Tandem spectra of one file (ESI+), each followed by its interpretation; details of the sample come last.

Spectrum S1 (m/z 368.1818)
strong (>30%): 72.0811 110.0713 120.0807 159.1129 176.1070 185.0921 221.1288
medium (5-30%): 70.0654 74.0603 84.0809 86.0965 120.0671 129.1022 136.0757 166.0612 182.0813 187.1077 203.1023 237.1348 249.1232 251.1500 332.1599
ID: Tentatively Thr-Thr-Phe, CC(O)C(N)C(=O)NC(C(=O)NC(Cc1ccccc1)C(=O)O)C(C)O or a related isomer (C17H25N3O6, [M+H]+). Observed at 61 s.
Annotated peaks: 70.0654: C4H8N+; 72.0811: C4H10N+; 74.0603: C3H8NO+; 84.0809: C5H10N+; 86.0965: C5H12N+; 110.0713: C5H8N3+; 120.0807: C8H10N+; 129.1022: C6H13N2O+; 136.0757: C8H10NO+; 159.1129: C7H15N2O2+; 166.0612: C7H8N3O2+; 176.1070: C11H14NO+ (loss of C6H12N2O5); 182.0813: C9H12NO3+ (loss of C8H14N2O3); 185.0921: C8H13N2O3+ (loss of C9H13NO3); 187.1077: C8H15N2O3+ (loss of C9H11NO3); 203.1023: C8H15N2O4+ (loss of C9H11NO2); 221.1288: C12H17N2O2+ (loss of C5H9NO4); 237.1348: C13H19NO3+•; 249.1232: C13H17N2O3+ (loss of C4H9NO3); 332.1599: C17H22N3O4+ (loss of 2 H2O)

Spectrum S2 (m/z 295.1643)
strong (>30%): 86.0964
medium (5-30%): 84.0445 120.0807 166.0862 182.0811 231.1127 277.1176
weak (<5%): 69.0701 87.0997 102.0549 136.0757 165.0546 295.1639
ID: Tentatively H-Leu-Tyr-OH, CC(C)CC(N)C(=O)NC(Cc1ccc(O)cc1)C(=O)O or a related isomer (C15H22N2O4, [M+H]+). Class: Carboxylic acids and derivatives. Observed at 55 s.
Annotated peaks: 69.0701: C5H9+; 84.0445: C4H6NO+; 86.0964: C5H12N+; 120.0807: C8H10N+ (loss of C7H13NO4); 136.0757: C8H10NO+ (loss of C7H13NO3); 166.0862: C9H12NO2+ (loss of C6H11NO2); 182.0811: C9H12NO3+ (loss of C6H11NO); 231.1127: C13H15N2O2+ (loss of C2H8O2); 295.1639: precursor
Chance of each structure for C15H22N2O4 [M+H]+: 56% H-Leu-Tyr-OH, CC(C)CC(N)C(=O)NC(Cc1ccc(O)cc1)C(=O)O; 11% Ile-Tyr, CCC(C)C(N)C(=O)NC(Cc1ccc(O)cc1)C(=O)O; 33% something else

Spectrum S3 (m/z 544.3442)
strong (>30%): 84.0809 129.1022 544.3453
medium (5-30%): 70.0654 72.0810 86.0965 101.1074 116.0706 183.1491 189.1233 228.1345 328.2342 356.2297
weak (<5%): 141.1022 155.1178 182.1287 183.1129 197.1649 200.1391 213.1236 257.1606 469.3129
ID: Fragments with one fitting formula: 129.1022 C6H13N2O+, 116.0706 C5H10NO2+, 101.1074 C5H13N2+, 86.0965 C5H12N+, 84.0809 C5H10N+, 72.0810 C4H10N+, 70.0654 C4H8N+. Commonly read as 86.0965 (leucine or isoleucine immonium), 84.0809 (lysine or pipecolate immonium), though other structures fit. Observed at 58 s.

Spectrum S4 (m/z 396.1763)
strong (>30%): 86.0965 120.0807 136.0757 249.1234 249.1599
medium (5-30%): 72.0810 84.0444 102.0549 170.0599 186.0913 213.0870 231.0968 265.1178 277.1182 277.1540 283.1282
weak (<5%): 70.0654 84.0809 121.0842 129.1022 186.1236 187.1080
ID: Tentatively Glu-Phe-Thr, CC(O)C(NC(=O)C(Cc1ccccc1)NC(=O)C(N)CCC(=O)O)C(=O)O or a related isomer (C18H25N3O7, [M+H]+). Observed at 62 s.
Annotated peaks: 70.0654: C4H8N+; 72.0810: C4H10N+; 84.0444: C4H6NO+; 86.0965: C5H12N+; 102.0549: C4H8NO2+; 120.0807: C8H10N+; 129.1022: C6H13N2O+; 136.0757: C8H10NO+; 170.0599: C11H8NO+; 186.0913: C12H12NO+; 187.1080: C8H15N2O3+; 213.0870: C9H13N2O4+ (loss of C9H13NO3); 231.0968: C9H15N2O5+ (loss of C9H11NO2); 249.1234: C13H17N2O3+ (loss of C5H9NO4); 249.1599: C14H21N2O2+ (loss of C4H5NO5); 265.1178: C13H17N2O4+ (loss of C5H9NO3); 277.1182: C14H17N2O4+ (loss of C4H9NO3); 277.1540: C15H21N2O3+ (loss of C3H5NO4); 283.1282: C13H19N2O5+ (loss of C5H7NO2)
Chance of each structure for C18H25N3O7 [M+H]+: 6% Glu-Phe-Thr, CC(O)C(NC(=O)C(Cc1ccccc1)NC(=O)C(N)CCC(=O)O)C(=O)O; 6% Phe-Glu-Thr, CC(O)C(NC(=O)C(CCC(=O)O)NC(=O)C(N)Cc1ccccc1)C(=O)O; 88% something else

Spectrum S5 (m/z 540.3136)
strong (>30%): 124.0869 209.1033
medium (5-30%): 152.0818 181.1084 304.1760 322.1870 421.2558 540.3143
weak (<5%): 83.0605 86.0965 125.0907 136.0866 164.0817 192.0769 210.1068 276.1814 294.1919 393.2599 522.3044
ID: Ion C24H42N7O7+, likely [M+H]+ of C24H41N7O7; structure open. Class: Polypeptides. Observed at 58 s.
Annotated peaks: 124.0869: C6H10N3+; 152.0818: C7H10N3O+; 181.1084: C8H13N4O+; 209.1033: C9H13N4O2+; 421.2558: C20H33N6O4+ (loss of C4H9NO3); 540.3143: precursor

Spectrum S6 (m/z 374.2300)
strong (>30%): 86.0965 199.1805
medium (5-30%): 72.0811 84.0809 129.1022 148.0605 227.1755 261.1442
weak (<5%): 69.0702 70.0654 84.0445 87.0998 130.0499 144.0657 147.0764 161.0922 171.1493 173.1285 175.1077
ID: Tentatively Ile-Ile-Glu, CCC(C)C(N)C(=O)NC(C(=O)NC(CCC(=O)O)C(=O)O)C(C)CC or a related isomer (C17H31N3O6, [M+H]+). Observed at 63 s.
Annotated peaks: 70.0654: C4H8N+; 72.0811: C4H10N+; 84.0809: C5H10N+; 86.0965: C5H12N+; 129.1022: C6H13N2O+; 148.0605: C5H10NO4+; 199.1805: C11H23N2O+ (loss of C6H9NO5); 227.1755: C12H23N2O2+ (loss of C5H9NO4); 261.1442: C11H21N2O5+ (loss of C6H11NO)
Chance of each structure for C17H31N3O6 [M+H]+: 16% Ile-Ile-Glu, CCC(C)C(N)C(=O)NC(C(=O)NC(CCC(=O)O)C(=O)O)C(C)CC; 10% Leu-Leu-Glu, CC(C)CC(N)C(=O)NC(CC(C)C)C(=O)NC(CCC(=O)O)C(=O)O; 7% Ile-Leu-Glu, CCC(C)C(N)C(=O)NC(CC(C)C)C(=O)NC(CCC(=O)O)C(=O)O; 5% Leu-Ile-Glu, CCC(C)C(NC(=O)C(N)CC(C)C)C(=O)NC(CCC(=O)O)C(=O)O; 62% something else

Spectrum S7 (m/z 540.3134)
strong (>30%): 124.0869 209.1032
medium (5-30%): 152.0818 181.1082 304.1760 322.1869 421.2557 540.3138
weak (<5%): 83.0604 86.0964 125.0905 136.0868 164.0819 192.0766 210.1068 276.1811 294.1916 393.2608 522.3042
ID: Ion C24H42N7O7+, likely [M+H]+ of C24H41N7O7; structure open. Class: Polypeptides. Observed at 47 s.
Annotated peaks: 124.0869: C6H10N3+; 152.0818: C7H10N3O+; 181.1082: C8H13N4O+; 209.1032: C9H13N4O2+; 421.2557: C20H33N6O4+ (loss of C4H9NO3); 540.3138: precursor

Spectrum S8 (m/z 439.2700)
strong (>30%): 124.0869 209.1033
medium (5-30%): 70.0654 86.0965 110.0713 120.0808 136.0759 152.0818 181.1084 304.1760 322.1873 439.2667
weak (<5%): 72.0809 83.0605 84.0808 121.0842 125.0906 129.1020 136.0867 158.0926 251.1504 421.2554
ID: Tentative composition C25H35N4O3+. Observed at 51 s.
Annotated peaks: 70.0654: C4H8N+; 86.0965: C5H12N+; 110.0713: C5H8N3+; 120.0808: C8H10N+; 124.0869: C6H10N3+; 136.0759: C8H10NO+; 152.0818: C7H10N3O+; 158.0926: C6H12N3O2+; 181.1084: C8H13N4O+; 209.1033: C9H13N4O2+; 439.2667: precursor

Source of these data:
Source given for the study: environmental samples
Mass spectrometer: Q Exactive
Preparation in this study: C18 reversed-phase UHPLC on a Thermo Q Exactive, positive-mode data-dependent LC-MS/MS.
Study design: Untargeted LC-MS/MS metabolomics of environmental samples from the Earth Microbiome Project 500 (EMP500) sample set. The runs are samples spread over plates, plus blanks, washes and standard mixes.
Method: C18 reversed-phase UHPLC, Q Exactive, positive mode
Project: EMP 500 Metabolomics
Tags: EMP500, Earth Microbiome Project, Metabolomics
